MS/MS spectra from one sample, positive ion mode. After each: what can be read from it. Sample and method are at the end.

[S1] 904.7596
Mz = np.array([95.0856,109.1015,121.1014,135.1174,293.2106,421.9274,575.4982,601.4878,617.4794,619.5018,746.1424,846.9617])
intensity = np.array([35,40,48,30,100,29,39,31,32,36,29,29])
ion = ["C7H11+","C8H13+","C9H13+","C10H15+","C18H29O3+","","","","","","",""]
Call: Tentative composition C55H102NO8+. The call may need more than this one scan. (p = 0.79) The spectrum may be mixed. It comes off at 19.0 min. CE 30.

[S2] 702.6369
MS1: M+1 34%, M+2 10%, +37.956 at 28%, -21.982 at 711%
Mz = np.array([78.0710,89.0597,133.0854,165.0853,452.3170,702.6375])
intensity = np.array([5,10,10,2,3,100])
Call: Likely the lipid Cer 43:1;O3 (C43H85NO4, [M+Na]+). Another ion of the same compound would help confirm this. (p = 0.90). It comes off at 19.0 min. CE 30.

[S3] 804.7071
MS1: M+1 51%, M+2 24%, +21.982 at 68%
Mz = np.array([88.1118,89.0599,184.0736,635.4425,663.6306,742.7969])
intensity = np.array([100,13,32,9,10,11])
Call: Fragments with one fitting formula: 89.0599 C4H9O2+, 88.1118 C5H14N+. It comes off at 19.0 min. CE 30.

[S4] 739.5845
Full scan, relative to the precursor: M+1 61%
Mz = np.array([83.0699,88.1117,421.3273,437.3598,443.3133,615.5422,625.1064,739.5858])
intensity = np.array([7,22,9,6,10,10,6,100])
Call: Ion formula C45H80NaO6+; adduct and structure open. Another ion of the same compound would help confirm this. It comes off at 19.0 min. CE 30.

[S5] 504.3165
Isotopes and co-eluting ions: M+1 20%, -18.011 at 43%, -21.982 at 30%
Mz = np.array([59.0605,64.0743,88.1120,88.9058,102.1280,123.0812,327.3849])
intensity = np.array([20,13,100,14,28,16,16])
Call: Fragments with one fitting formula: 102.1280 C6H16N+, 88.1120 C5H14N+, 59.0605 C2H7N2+. It comes off at 19.0 min. CE 30.

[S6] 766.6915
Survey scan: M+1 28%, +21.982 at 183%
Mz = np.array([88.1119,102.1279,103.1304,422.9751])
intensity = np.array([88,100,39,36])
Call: Tentative composition C47H92NO6+. (p = 0.89). It comes off at 19.0 min. CE 30.

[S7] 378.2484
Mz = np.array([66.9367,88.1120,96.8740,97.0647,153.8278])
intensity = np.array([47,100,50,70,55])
ion = ["","C5H14N+","","C6H9O+",""]
Call: Tentative composition C18H36NO7+. A better scan would help confirm this. (p = 0.88) The spectrum may be mixed. It comes off at 19.0 min. CE 30.

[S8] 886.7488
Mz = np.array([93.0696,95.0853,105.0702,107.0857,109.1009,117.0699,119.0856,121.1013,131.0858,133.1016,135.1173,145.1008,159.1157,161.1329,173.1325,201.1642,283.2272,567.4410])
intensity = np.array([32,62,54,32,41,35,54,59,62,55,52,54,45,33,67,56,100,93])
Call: Fragments with one fitting formula: 173.1325 C13H17+, 145.1008 C11H13+, 121.1013 C9H13+, 119.0856 C9H11+, 117.0699 C9H9+, 109.1009 C8H13+, 107.0857 C8H11+, 95.0853 C7H11+, 93.0696 C7H9+. The spectrum may be mixed. It comes off at 19.0 min. CE 30.

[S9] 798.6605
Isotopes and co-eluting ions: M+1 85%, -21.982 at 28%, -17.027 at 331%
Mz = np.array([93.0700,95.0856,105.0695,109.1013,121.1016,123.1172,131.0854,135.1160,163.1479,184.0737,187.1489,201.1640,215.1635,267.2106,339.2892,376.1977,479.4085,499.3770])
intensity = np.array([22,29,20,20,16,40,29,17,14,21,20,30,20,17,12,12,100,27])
ion = ["C7H9+","C7H11+","C8H9+","C8H13+","C9H13+","C9H15+","C10H11+","C10H15+","C12H19+","","","C15H21+","C12H23O3+","C20H27+","C21H39O3+","","C30H55O4+","C32H51O4+"]
Call: Tentative composition C50H88NO6+. It comes off at 19.0 min. CE 30.

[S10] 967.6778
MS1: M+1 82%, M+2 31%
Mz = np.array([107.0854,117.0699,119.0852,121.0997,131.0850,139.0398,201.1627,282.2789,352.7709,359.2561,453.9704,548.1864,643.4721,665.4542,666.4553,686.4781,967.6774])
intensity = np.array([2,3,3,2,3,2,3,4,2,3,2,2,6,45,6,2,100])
ion = ["C8H11+","C9H9+","C9H11+","","C10H11+","","C15H21+","","","","","","C43H63O4+","","","","C63H92NaO6+ (precursor)"]
Call: Tentative composition C63H92NaO6+. It comes off at 19.0 min. CE 30.

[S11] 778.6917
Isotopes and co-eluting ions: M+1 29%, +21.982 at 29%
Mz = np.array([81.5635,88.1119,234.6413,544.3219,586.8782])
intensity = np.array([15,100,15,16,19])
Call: Tentative composition C48H92NO6+. (p = 0.62). It comes off at 19.0 min. CE 30.

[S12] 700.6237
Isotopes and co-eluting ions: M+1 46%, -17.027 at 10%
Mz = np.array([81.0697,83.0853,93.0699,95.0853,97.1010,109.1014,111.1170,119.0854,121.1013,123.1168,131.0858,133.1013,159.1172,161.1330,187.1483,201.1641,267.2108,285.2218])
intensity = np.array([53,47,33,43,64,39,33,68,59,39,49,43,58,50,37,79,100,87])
ion = ["C6H9+","C6H11+","C7H9+","C7H11+","C7H13+","C8H13+","C8H15+","C9H11+","C9H13+","C9H15+","C10H11+","C10H13+","C12H15+","C12H17+","C14H19+","C15H21+","C20H27+",""]
Call: Likely formula C45H78O4 ([M+NH4]+, ion C45H82NO4+). (p = 0.73). It comes off at 19.0 min. CE 30.

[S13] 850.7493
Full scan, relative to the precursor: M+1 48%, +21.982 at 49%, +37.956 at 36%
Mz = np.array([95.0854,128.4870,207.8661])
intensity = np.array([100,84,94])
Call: Tentative composition C52H100NO7+. A better scan would help confirm this. Some main peaks are unassigned, so the spectrum may be mixed. It comes off at 19.0 min. CE 30.

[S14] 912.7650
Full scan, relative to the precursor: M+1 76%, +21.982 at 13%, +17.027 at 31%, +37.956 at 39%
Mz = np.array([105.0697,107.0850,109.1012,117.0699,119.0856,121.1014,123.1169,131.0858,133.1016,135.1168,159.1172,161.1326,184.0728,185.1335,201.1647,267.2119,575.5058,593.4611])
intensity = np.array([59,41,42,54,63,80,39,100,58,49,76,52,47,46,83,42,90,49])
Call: Fragments with one fitting formula: 161.1326 C12H17+, 135.1168 C10H15+, 123.1169 C9H15+, 119.0856 C9H11+, 117.0699 C9H9+, 109.1012 C8H13+, 107.0850 C8H11+, 105.0697 C8H9+. It comes off at 19.0 min. CE 30.

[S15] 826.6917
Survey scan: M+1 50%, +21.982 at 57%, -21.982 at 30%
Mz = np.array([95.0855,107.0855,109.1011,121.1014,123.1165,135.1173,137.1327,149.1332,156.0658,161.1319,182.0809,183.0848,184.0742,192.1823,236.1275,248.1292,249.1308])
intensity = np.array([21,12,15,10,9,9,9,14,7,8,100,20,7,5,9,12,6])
ion = ["C7H11+","C8H11+","C8H13+","C9H13+","C9H15+","C10H15+","C10H17+","C11H17+","C7H10NO3+","C12H17+","C9H12NO3+","","","","C13H18NO3+","",""]
Call: Tentative composition C52H92NO6+. The call may need more than this one scan. (p = 0.62). It comes off at 19.0 min. CE 30.

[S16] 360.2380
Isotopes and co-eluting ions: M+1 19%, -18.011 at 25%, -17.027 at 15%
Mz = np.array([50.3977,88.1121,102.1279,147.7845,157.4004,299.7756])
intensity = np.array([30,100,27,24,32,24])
ion = ["","C5H14N+","C6H16N+","","",""]
Call: Tentative composition C18H34NO6+. (p = 0.85). It comes off at 19.0 min. CE 30.

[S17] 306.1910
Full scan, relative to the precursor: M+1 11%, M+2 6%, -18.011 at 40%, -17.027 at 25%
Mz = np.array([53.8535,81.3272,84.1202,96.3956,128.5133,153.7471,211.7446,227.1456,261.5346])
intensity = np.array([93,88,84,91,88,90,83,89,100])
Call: Tentative composition C14H28NO6+. A better scan would help confirm this. Some main peaks are unassigned, so the spectrum may be mixed. It comes off at 19.0 min. CE 30.

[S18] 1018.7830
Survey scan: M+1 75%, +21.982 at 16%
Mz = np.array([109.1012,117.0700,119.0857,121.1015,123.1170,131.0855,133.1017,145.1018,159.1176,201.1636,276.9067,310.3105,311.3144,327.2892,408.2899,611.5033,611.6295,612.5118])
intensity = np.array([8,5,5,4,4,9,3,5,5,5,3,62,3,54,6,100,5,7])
ion = ["C8H13+","C9H9+","C9H11+","","C9H15+","C10H11+","","C11H13+","","C15H21+","","C20H40NO+","","C20H39O3+","C27H38NO2+","C40H67O4+","","C36H71NO4P+"]
Call: Likely formula C60H108NO9P ([M+H]+, ion C60H109NO9P+). (p = 0.95). It comes off at 19.0 min. CE 30.
Chance of each structure for C60H108NO9P [M+H]+: CCC=CCC=CCC=CCC=CCC=CCCCC(=O)OC(COC(=O)CCCCCCCCCCCCCCCC)COP(=O)(O)OCCNC(=O)CCCCCCCCCCCCCCCCC: 27%; CCC=CCC=CCC=CCC=CCC=CCCCC(=O)OCC(COP(=O)(O)OCCNC(=O)CCCCCCCCCCCCCCCCC)OC(=O)CCCCCCCCCCCCCCCC: 22%; not listed: 51%

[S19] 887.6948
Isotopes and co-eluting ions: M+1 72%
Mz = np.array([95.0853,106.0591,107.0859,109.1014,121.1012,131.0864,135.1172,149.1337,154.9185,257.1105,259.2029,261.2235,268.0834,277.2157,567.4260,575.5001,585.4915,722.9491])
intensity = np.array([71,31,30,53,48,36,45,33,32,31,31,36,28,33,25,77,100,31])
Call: Tentative composition C57H92NO6+. What was isolated is the M+1 isotope of that ion. It comes off at 19.0 min. CE 30.

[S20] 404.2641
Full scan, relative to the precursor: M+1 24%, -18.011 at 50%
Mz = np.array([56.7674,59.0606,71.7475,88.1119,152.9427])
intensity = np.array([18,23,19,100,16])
ion = ["","","","C5H14N+",""]
Call: Tentative composition C20H38NO7+. A better scan would help confirm this. (p = 0.83). It comes off at 19.0 min. CE 30.

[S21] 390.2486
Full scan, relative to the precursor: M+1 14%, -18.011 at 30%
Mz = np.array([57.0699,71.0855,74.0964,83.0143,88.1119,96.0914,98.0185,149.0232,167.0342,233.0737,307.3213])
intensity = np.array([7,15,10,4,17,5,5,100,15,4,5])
ion = ["C4H9+","C5H11+","C4H12N+","","C5H14N+","","","C8H5O3+","C8H7O4+","",""]
Call: Tentative composition C19H36NO7+. Another ion of the same compound would help confirm this. (p = 0.79). It comes off at 19.0 min. CE 30.

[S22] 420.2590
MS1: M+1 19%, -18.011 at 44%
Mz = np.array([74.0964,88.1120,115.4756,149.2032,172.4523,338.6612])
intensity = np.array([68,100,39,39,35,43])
ion = ["C4H12N+","C5H14N+","","","",""]
Call: Tentative composition C20H38NO8+. (p = 0.68). It comes off at 19.0 min. CE 30.

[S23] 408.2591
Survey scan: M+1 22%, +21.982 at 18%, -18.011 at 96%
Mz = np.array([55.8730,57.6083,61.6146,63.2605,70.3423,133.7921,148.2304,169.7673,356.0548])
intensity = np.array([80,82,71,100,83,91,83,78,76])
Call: Tentative composition C19H38NO8+. A better scan would help confirm this. Some main peaks are unassigned, so the spectrum may be mixed. It comes off at 19.0 min. CE 30.

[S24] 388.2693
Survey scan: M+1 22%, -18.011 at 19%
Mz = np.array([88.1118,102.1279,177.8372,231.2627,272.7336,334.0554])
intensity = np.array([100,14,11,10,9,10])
ion = ["C5H14N+","C6H16N+","","","",""]
Call: Tentative composition C20H38NO6+. (p = 0.68). It comes off at 19.1 min. CE 30.

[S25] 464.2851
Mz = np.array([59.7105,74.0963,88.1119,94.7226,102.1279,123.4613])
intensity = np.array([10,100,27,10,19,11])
ion = ["","C4H12N+","C5H14N+","","C6H16N+",""]
Call: Tentative composition C22H42NO9+. Another ion of the same compound would help confirm this. (p = 0.81) The spectrum may be mixed. It comes off at 19.1 min. CE 30.

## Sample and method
Organism: Caenorhabditis elegans
Mass spectrometer: Thermo Orbitrap ID-X Tribrid
Material: whole worms (day 1 adults)
Method: positive mode lipidomics, C18
Medium: NGM plates with OP50, 51 mM NaCl
Time: day 1 adult
Genotype: wild type
Sample metadata: sample source: C.Elegans tissue
Project: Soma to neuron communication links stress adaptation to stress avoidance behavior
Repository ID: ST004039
